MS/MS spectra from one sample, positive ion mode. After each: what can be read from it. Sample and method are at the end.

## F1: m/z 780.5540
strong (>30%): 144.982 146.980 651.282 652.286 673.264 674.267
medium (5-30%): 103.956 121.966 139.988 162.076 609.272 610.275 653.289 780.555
Ion formula probably C44H79NO8P+. Much of the strong signal is not assigned to this ion.

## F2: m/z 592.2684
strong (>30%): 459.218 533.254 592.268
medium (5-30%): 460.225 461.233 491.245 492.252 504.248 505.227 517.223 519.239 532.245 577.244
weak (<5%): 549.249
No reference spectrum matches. No confident formula. Mass differences fit C2H4O2 to 532.245, C5H8O4 to 460.225.

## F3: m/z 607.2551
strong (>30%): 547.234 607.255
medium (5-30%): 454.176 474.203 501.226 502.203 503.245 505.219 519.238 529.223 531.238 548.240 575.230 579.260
Ion formula probably C35H35N4O6+. This spectrum alone may not be enough to confirm it. Confidence 0.60.
Peak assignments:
- m/z 454.176 C27H24N3O4+
- m/z 519.238 C32H31N4O3+
- m/z 529.223 C33H29N4O3+
- m/z 531.238 C33H31N4O3+
- m/z 547.234 C33H31N4O4+
- m/z 579.260 C34H35N4O5+
- m/z 607.255 C35H35N4O6+ precursor

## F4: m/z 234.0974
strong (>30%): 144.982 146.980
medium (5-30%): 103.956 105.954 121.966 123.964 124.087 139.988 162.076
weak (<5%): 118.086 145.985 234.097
The ion is C9H16NO6+. This scan alone may not settle the call. Much of the strong signal is not assigned to this ion.

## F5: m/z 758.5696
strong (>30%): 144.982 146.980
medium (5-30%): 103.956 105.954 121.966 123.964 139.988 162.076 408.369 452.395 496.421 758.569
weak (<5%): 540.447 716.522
The ion is C42H81NO8P+. This scan alone may not settle the call. Much of the strong signal is not assigned to this ion.

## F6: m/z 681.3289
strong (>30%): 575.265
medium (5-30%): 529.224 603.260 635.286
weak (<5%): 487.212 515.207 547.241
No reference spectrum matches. Ranked ion formulas (unconfirmed): C39H45N4O7+ (91% of fragment height). Mass differences fit C2H6O to 635.286.

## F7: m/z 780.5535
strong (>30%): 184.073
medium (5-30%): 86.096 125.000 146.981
Probably PC 36:5, C44H78NO8P, as [M+H]+. Confidence 0.82.
Peak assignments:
- m/z 86.096 C5H12N+
- m/z 125.000 C2H6O4P+
- m/z 184.073 C5H15NO4P+

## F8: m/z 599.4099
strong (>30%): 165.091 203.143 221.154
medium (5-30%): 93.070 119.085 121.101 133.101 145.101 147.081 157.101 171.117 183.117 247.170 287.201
Ion formula probably C40H55O4+. Confidence 0.81.
Peak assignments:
- m/z 93.070 C7H9+
- m/z 119.085 C9H11+
- m/z 121.101 C9H13+
- m/z 133.101 C10H13+
- m/z 145.101 C11H13+
- m/z 147.081 C10H11O+
- m/z 157.101 C12H13+
- m/z 165.091 C10H13O2+
- m/z 171.117 C13H15+
- m/z 183.117 C14H15+
- m/z 203.143 C14H19O+
- m/z 221.154 C14H21O2+
- m/z 247.170 C16H23O2+

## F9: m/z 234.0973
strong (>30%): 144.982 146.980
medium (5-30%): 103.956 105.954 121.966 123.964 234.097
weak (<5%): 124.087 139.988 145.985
The ion is C9H16NO6+. This scan alone may not settle the call. Much of the strong signal is not assigned to this ion.
